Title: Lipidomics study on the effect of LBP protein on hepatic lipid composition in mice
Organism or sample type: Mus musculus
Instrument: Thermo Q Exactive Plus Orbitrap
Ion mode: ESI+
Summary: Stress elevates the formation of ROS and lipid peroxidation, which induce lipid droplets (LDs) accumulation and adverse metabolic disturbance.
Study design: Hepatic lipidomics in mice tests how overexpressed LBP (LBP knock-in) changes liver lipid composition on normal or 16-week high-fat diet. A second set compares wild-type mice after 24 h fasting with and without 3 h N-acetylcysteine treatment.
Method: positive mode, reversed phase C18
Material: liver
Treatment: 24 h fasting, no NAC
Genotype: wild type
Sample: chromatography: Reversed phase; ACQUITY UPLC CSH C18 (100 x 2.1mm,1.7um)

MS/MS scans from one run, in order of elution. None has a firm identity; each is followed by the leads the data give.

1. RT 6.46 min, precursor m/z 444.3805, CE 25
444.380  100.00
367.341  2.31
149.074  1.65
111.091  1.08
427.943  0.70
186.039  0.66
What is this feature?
Best ion formula, uncertain: C27H51NNaO2+. Another ion of the same compound would help confirm this.

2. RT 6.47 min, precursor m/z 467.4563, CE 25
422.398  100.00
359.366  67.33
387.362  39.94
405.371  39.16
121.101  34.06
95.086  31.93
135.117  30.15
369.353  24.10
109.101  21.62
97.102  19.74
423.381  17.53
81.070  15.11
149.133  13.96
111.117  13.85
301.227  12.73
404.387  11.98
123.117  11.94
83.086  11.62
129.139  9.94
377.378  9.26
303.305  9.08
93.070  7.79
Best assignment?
Best ion formula, uncertain: C29H59N2O2+. Another ion of the same compound would help confirm this.
Peaks: 81.070: C6H9+; 83.086: C6H11+; 93.070: C7H9+; 95.086: C7H11+; 97.102: C7H13+; 109.101: C8H13+; 111.117: C8H15+; 121.101: C9H13+; 123.117: C9H15+; 129.139: C7H17N2+; 135.117: C10H15+; 149.133: C11H17+; 359.366: C26H47+; 377.378: C26H49O+ (C3H10N2O lost); 422.398: C27H52NO2+ (C2H7N lost)

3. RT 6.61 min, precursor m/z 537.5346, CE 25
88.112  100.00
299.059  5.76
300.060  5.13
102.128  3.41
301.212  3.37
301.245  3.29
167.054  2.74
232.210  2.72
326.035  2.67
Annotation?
By mass alone: 88.112 C5H14N+. Candidate ion formulas, none certain: C34H69N2O2+ (score 0.37, explains 47%).

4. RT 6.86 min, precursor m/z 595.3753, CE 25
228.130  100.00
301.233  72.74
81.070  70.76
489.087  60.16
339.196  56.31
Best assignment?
The ion is C35H56KO5+. Another ion of the same compound would help confirm this.

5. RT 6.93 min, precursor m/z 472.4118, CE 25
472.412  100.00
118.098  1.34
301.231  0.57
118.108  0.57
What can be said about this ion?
The ion is C29H55NNaO2+. Another ion of the same compound would help confirm this.

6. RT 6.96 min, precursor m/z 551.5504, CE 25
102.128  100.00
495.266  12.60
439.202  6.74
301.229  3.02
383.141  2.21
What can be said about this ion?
By mass alone: 102.128 C6H16N+. Candidate ion formulas, none certain: C35H71N2O2+ (score 0.69, explains 62%). The first would be C35H70N2O2 as [M+H]+.

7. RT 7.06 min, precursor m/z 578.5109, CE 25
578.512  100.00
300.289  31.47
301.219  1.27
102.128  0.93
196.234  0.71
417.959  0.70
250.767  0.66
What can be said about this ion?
Best ion formula, uncertain: C34H69NNaO4+. Another ion of the same compound would help confirm this.
Peaks: 300.289: C18H38NO2+; 578.512: C34H69NNaO4+ (precursor)

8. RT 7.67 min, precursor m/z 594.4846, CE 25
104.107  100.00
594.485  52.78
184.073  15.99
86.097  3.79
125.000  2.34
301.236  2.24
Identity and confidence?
A weak lead: LPC O-24:0, C32H68NO6P, [M+H]+.
Peaks: 104.107: C5H14NO+; 184.073: C5H15NO4P+; 594.485: C32H69NO6P+ (precursor)
